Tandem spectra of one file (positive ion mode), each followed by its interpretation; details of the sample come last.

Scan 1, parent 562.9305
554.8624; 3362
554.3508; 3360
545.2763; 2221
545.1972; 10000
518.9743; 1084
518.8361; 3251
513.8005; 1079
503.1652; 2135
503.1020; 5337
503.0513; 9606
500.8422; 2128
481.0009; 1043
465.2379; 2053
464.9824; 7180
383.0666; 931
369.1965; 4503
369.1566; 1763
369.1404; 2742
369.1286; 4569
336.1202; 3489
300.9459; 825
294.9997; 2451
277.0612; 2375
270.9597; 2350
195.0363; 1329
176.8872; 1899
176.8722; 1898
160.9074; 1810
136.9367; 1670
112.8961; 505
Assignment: Likely inorganic or metal-containing ion. A better scan would help confirm this. (p = 0.64). Eluted at 0.4 min.

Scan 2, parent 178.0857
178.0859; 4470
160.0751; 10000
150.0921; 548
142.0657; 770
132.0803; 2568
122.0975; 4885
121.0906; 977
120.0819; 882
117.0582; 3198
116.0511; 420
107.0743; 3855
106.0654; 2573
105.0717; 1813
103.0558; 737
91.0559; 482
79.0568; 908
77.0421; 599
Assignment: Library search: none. No formula scored well. Neutral losses: H2O to 160.0751, CH2O2 to 132.0803. By mass alone: 150.0921 C9H12NO+, 132.0803 C9H10N+, 122.0975 C8H12N+, 120.0819 C8H10N+, 106.0654 C7H8N+. Eluted at 0.5 min.

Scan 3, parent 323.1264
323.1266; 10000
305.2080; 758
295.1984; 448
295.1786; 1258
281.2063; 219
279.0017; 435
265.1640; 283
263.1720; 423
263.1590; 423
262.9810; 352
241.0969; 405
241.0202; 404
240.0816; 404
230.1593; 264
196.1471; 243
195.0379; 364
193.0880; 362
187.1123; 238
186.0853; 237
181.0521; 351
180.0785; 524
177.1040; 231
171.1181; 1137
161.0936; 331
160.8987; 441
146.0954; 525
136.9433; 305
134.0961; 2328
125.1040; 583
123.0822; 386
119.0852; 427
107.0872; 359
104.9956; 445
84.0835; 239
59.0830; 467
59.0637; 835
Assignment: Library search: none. No formula scored well. By mass alone: 171.1181 C13H15+, 134.0961 C9H12N+, 119.0852 C9H11+. Eluted at 0.5 min.

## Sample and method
Organism: Homo sapiens
Study design: Lipidomics of subcutaneous white adipose tissue biopsies from patients carrying different hormone-sensitive lipase (HSL) variants. The design compares wild type, heterozygous and knockout HSL carriers.
Sample metadata: material: white subcutaneous adipose tissue; method: QTOF positive mode
Data set: Metabolomics Workbench ST000662 - GNPS - Lipidomics of hormone-sensitive lipase variants
Tags: Metabolomics Workbench, ST000662, MS analysis
